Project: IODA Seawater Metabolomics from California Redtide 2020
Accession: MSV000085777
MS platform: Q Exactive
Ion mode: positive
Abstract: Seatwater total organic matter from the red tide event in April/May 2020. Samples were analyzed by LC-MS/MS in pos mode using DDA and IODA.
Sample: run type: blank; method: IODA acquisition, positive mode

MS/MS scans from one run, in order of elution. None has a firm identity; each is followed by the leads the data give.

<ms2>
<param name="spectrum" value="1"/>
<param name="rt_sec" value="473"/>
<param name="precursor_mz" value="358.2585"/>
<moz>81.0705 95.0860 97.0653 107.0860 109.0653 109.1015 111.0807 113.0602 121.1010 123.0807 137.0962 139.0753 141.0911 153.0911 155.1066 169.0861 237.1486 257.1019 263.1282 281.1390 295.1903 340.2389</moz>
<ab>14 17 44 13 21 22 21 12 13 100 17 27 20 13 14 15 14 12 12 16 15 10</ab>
<annotation>"C6H9+" "C7H11+" "C6H9O+" "C8H11+" "C7H9O+" "C8H13+" "C7H11O+" "C6H9O2+" "" "" "" "C8H11O2+" "C8H13O2+" "C9H13O2+" "C9H15O2+" "C9H13O3+ (loss of C10H23NO2)" "" "" "" "" "C17H27O4+ (loss of C2H9NO)" ""</annotation>
</ms2>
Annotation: Likely formula C19H32O5 ([M+NH4]+, ion C19H36NO5+). Estimated probability 0.84.

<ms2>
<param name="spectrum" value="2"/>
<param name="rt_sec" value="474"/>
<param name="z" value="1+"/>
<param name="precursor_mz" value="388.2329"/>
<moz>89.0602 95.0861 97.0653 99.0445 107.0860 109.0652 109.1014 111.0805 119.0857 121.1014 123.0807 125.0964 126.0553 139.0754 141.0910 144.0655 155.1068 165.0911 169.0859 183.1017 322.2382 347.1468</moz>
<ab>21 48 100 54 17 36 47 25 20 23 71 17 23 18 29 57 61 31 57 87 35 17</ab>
<annotation>"C4H9O2+" "C7H11+" "C6H9O+" "C5H7O2+" "C8H11+" "C7H9O+" "C8H13+" "C7H11O+" "C9H11+" "" "" "C8H13O+" "" "C8H11O2+" "C8H13O2+" "" "C9H15O2+" "C10H13O2+" "C9H13O3+" "C10H15O3+" "" ""</annotation>
</ms2>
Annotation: Best ion formula, uncertain: C19H34NO7+. Estimated probability 0.59.

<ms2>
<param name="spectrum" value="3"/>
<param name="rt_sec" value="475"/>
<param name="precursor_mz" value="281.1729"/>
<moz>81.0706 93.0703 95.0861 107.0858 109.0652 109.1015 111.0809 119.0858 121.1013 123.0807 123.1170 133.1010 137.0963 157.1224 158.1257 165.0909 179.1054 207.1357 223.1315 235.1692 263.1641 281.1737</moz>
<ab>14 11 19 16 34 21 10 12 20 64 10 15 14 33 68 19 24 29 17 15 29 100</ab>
<annotation>"C6H9+" "C7H9+ (loss of C7H17NaO4)" "C7H11+ (loss of C7H15NaO4)" "C8H11+ (loss of C6H15NaO4)" "C7H9O+ (loss of C7H17NaO3)" "C8H13+ (loss of C6H13NaO4)" "C7H11O+ (loss of C7H15NaO3)" "C9H11+ (loss of C5H15NaO4)" "" "" "C9H15+ (loss of C5H11NaO4)" "" "" "C9H17O2+ (loss of C5H9NaO2)" "" "" "C9H16NaO2+ (loss of C5H10O2)" "C11H20NaO2+ (loss of C3H6O2)" "C11H20NaO3+ (loss of C3H6O)" "" "" "C14H26NaO4+ (precursor)"</annotation>
</ms2>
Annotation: Best ion formula, uncertain: C14H26NaO4+. The call may need more than this one scan. Estimated probability 0.52.

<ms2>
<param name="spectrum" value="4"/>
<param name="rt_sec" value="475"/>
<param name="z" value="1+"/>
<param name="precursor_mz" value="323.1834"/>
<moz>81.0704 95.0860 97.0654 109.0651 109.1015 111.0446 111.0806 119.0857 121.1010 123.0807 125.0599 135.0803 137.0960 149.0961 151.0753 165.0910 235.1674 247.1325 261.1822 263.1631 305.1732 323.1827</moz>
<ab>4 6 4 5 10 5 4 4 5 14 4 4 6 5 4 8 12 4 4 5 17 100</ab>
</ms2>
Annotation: Losses from the precursor: H2O to 305.1732, C2H4O2 to 263.1631. Low-mass fragments fit 125.0599 C7H9O2+, 119.0857 C9H11+, 111.0806 C7H11O+, 111.0446 C6H7O2+, 109.1015 C8H13+, 109.0651 C7H9O+, 97.0654 C6H9O+, 95.0860 C7H11+, 81.0704 C6H9+.

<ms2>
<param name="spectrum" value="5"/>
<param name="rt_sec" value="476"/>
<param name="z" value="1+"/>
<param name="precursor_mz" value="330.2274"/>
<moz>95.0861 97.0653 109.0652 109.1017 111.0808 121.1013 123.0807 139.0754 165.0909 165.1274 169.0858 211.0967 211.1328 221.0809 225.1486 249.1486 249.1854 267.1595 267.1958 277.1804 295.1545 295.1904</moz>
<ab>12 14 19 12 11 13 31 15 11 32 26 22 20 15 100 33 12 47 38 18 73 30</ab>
<annotation>"C7H11+" "C6H9O+" "C7H9O+" "C8H13+" "C7H11O+" "" "" "C8H11O2+ (loss of C9H21NO3)" "C10H13O2+ (loss of C7H19NO3)" "C11H17O+ (loss of C6H15NO4)" "C9H13O3+ (loss of C8H19NO2)" "" "C12H19O3+ (loss of C5H13NO2)" "" "C13H21O3+ (loss of C4H11NO2)" "C15H21O3+ (loss of C2H11NO2)" "C16H25O2+ (loss of CH7NO3)" "C15H23O4+ (loss of C2H9NO)" "C16H27O3+ (loss of CH5NO2)" "C17H25O3+ (loss of 2 H2O + NH3)" "" "C17H27O4+ (loss of H2O + NH3)"</annotation>
</ms2>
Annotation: Likely formula C17H28O5 ([M+NH4]+, ion C17H32NO5+). Estimated probability 0.78.

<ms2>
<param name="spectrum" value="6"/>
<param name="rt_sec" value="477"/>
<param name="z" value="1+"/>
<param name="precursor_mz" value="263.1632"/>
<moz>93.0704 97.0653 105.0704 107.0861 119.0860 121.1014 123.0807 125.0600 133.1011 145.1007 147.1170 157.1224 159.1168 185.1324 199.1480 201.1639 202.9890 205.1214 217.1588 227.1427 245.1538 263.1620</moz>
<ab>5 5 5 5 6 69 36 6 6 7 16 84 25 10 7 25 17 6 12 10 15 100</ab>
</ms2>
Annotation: Losses from the precursor: H2O to 245.1538, 2 H2O to 227.1427, CH2O2 to 217.1588. Formula candidates: C16H23O3+, score 0.90. If C16H23O3+: assigned ions: 245.1538 C16H21O2+, 217.1588 C15H21O+, 201.1639 C15H21+, 199.1480 C15H19+, 185.1324 C14H17+, 159.1168 C12H15+, 157.1224 C9H17O2+, 147.1170 C11H15+, 145.1007 C11H13+, 125.0600 C7H9O2+, 119.0860 C9H11+, 107.0861 C8H11+, 105.0704 C8H9+, 97.0653 C6H9O+, 93.0704 C7H9+.

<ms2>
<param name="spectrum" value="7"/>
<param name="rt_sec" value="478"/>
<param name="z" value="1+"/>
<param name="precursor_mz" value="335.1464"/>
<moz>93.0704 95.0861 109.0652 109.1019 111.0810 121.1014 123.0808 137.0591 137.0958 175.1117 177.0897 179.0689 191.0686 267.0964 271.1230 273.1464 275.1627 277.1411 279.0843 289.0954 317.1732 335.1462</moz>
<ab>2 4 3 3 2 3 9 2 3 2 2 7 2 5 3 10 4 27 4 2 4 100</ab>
<annotation>"C7H9+" "C7H11+" "C7H9O+" "C8H13+" "C7H11O+" "" "" "" "" "C12H15O+ (loss of C4H9NaO5)" "C9H14NaO2+ (loss of C7H10O4)" "C8H12NaO3+ (loss of C8H12O3)" "C9H12NaO3+ (loss of C7H12O3)" "" "" "C15H22NaO3+ (loss of CH2O3)" "" "C14H22NaO4+ (loss of C2H2O2)" "C12H16NaO6+ (loss of C4H8)" "" "" "C16H24NaO6+ (precursor)"</annotation>
</ms2>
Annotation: Best ion formula, uncertain: C16H24NaO6+. Estimated probability 0.79.

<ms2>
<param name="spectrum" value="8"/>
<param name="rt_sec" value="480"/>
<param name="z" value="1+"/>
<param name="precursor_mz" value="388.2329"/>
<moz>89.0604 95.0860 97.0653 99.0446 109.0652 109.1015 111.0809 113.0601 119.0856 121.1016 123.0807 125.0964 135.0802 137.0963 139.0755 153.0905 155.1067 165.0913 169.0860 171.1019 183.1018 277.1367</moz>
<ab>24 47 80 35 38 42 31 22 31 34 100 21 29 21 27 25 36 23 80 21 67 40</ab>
<annotation>"C4H9O2+" "C7H11+" "C6H9O+" "C5H7O2+" "C7H9O+" "C8H13+" "C7H11O+" "C6H9O2+" "C9H11+" "" "" "C8H13O+" "" "" "C8H11O2+" "" "C9H15O2+" "C10H13O2+" "C9H13O3+" "C9H15O3+" "C10H15O3+" ""</annotation>
</ms2>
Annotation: Best ion formula, uncertain: C19H34NO7+. Estimated probability 0.59.

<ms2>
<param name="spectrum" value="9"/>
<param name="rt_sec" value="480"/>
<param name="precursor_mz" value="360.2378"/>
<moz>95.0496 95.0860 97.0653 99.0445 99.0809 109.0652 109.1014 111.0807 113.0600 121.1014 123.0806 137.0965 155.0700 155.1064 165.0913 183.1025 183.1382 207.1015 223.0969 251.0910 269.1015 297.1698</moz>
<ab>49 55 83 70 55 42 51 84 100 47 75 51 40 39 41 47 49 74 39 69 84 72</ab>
<annotation>"C6H7O+" "C7H11+" "C6H9O+" "C5H7O2+" "C6H11O+" "C7H9O+" "C8H13+" "C7H11O+" "C6H9O2+" "" "" "" "C8H11O3+" "C9H15O2+" "C10H13O2+ (loss of C8H21NO4)" "C10H15O3+ (loss of C8H19NO3)" "C11H19O2+ (loss of C7H15NO4)" "" "" "" "" "C16H25O5+ (loss of C2H9NO)"</annotation>
</ms2>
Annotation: Likely formula C18H30O6 ([M+NH4]+, ion C18H34NO6+). Estimated probability 0.86.

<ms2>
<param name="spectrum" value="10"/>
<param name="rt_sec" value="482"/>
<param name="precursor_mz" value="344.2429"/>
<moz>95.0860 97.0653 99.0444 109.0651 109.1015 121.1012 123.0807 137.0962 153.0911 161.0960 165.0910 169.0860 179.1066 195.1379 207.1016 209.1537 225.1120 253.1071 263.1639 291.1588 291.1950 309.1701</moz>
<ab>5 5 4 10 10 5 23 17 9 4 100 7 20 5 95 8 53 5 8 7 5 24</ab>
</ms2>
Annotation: Likely formula C18H30O5 ([M+NH4]+, ion C18H34NO5+). Some main peaks are unassigned, so the spectrum may be mixed.

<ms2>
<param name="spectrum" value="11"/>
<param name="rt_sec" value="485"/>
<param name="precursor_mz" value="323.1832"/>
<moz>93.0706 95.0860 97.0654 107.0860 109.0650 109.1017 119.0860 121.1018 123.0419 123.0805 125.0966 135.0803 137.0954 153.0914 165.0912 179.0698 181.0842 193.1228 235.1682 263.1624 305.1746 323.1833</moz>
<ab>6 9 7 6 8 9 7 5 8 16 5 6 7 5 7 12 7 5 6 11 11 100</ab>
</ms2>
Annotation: Losses from the precursor: H2O to 305.1746, C2H4O2 to 263.1624. Low-mass fragments fit 125.0966 C8H13O+, 119.0860 C9H11+, 109.1017 C8H13+, 109.0650 C7H9O+, 107.0860 C8H11+, 97.0654 C6H9O+, 95.0860 C7H11+, 93.0706 C7H9+.

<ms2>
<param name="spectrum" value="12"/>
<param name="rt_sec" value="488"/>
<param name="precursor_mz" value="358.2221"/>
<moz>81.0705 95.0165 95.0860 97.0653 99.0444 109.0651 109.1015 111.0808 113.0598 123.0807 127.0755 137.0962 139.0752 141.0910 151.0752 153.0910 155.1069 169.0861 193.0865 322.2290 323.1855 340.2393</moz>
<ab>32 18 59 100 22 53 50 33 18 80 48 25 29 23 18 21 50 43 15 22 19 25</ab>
<annotation>"C6H9+" "" "C7H11+" "C6H9O+" "C5H7O2+" "C7H9O+" "C8H13+" "C7H11O+" "C6H9O2+" "" "C7H11O2+" "" "C8H11O2+" "C8H13O2+" "C9H11O2+" "C9H13O2+" "C9H15O2+" "C9H13O3+ (loss of C9H19NO3)" "C11H13O3+ (loss of C7H19NO3)" "" "C18H27O5+ (loss of H2O + NH3)" ""</annotation>
</ms2>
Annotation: Likely formula C18H28O6 ([M+NH4]+, ion C18H32NO6+). Estimated probability 0.76.

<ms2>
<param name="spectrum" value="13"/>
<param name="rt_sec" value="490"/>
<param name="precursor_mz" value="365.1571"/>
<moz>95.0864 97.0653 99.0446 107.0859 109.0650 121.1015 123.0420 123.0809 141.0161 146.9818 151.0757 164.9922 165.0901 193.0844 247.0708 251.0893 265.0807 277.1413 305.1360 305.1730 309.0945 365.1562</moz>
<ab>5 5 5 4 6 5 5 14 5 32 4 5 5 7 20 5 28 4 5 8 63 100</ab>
<annotation>"C7H11+" "C6H9O+" "C5H7O2+" "C8H11+" "C7H9O+" "" "C5H8NaO2+" "" "C4H6NaO4+" "" "C9H11O2+" "" "C8H14NaO2+" "C9H14NaO3+ (loss of C8H12O4)" "" "C11H16NaO5+ (loss of C6H10O2)" "" "C14H22NaO4+ (loss of C3H4O3)" "C15H22NaO5+ (loss of C2H4O2)" "" "C13H18NaO7+ (loss of C4H8)" "C17H26NaO7+ (precursor)"</annotation>
</ms2>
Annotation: Best ion formula, uncertain: C17H26NaO7+. Another ion of the same compound would help confirm this. Estimated probability 0.88.

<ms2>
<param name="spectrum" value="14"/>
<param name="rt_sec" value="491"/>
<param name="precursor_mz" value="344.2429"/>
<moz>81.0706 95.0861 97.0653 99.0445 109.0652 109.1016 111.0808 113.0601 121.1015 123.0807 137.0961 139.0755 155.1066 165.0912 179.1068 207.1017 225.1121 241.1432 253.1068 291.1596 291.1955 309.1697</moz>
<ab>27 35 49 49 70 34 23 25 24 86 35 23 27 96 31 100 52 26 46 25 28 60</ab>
<annotation>"C6H9+" "C7H11+" "C6H9O+" "C5H7O2+" "C7H9O+" "C8H13+" "C7H11O+" "C6H9O2+" "" "" "" "C8H11O2+" "C9H15O2+ (loss of C9H19NO3)" "C10H13O2+ (loss of C8H21NO3)" "C11H15O2+ (loss of C7H19NO3)" "" "" "C13H21O4+ (loss of C5H13NO)" "" "" "C18H27O3+ (loss of 2 H2O + NH3)" ""</annotation>
</ms2>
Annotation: Likely formula C18H30O5 ([M+NH4]+, ion C18H34NO5+). Estimated probability 0.96.

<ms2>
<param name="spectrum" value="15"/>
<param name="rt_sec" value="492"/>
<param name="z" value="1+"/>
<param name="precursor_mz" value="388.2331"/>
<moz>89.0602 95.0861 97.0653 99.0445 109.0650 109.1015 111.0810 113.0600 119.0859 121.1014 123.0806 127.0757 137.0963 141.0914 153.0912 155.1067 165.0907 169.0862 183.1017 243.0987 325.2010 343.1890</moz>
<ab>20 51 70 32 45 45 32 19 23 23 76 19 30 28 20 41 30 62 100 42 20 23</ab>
<annotation>"C4H9O2+" "C7H11+" "C6H9O+" "C5H7O2+" "C7H9O+" "C8H13+" "C7H11O+" "C6H9O2+" "C9H11+" "" "" "C7H11O2+" "" "C8H13O2+" "C9H13O2+" "C9H15O2+" "C10H13O2+" "C9H13O3+" "C10H15O3+" "" "C18H29O5+ (loss of CH5NO2)" ""</annotation>
</ms2>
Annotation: Best ion formula, uncertain: C19H34NO7+. Estimated probability 0.59.
